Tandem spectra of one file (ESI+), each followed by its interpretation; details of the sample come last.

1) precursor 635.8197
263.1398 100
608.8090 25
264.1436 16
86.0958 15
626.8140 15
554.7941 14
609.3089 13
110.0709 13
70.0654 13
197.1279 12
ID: Neutral losses: HCN to 608.8090. By mass alone: 110.0709 C5H8N3+, 70.0654 C4H8N+. No formula scored well. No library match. Observed at 242 s.

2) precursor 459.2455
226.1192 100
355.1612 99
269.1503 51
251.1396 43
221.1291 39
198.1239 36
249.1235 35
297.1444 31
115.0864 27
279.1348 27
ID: By mass alone: 115.0864 C5H11N2O+. Tentative formulas, best first: C20H35N4O8+ (score 0.13, explains 89%). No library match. Observed at 251 s.

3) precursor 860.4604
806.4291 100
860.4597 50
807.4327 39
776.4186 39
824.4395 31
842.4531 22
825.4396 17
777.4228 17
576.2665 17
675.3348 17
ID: Neutral losses: H2O to 842.4531, 2 H2O to 824.4395, 3 H2O to 806.4291. No formula scored well. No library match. Observed at 239 s.

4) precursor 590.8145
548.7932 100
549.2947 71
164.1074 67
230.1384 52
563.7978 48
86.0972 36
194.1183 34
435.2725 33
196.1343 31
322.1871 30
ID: By mass alone: 164.1074 C10H14NO+, 86.0972 C5H12N+. No formula scored well. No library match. Observed at 261 s.

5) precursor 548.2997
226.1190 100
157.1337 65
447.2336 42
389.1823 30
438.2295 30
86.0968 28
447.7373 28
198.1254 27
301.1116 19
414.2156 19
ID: By mass alone: 157.1337 C8H17N2O+, 86.0968 C5H12N+. No formula scored well. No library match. Observed at 231 s.

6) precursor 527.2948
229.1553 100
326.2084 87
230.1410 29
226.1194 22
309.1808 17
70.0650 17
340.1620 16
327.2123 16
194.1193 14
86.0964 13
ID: By mass alone: 86.0964 C5H12N+, 70.0650 C4H8N+. No formula scored well. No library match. Observed at 256 s.

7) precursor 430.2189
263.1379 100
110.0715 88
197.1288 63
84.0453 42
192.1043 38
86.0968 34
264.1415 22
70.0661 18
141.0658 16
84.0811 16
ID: By mass alone: 141.0658 C6H9N2O2+, 110.0715 C5H8N3+, 86.0968 C5H12N+, 84.0811 C5H10N+, 84.0453 C4H6NO+. No formula scored well. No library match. Observed at 234 s.

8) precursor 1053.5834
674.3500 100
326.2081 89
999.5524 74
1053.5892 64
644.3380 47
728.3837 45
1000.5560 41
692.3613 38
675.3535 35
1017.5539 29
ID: Neutral losses: 3 H2O to 999.5524. No formula scored well. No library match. Observed at 259 s.

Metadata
Source given for the study: food metagenome
Acquired on: maXis
Preparation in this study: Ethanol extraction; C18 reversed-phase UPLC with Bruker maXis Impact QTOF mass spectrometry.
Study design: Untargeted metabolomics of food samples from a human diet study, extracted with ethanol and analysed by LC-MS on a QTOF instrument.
Method: C18 RP-UPLC, Bruker maXis Impact QTOF
Extract: ethanol
Material: food
Data set: ONR - Human Diet - QTOF
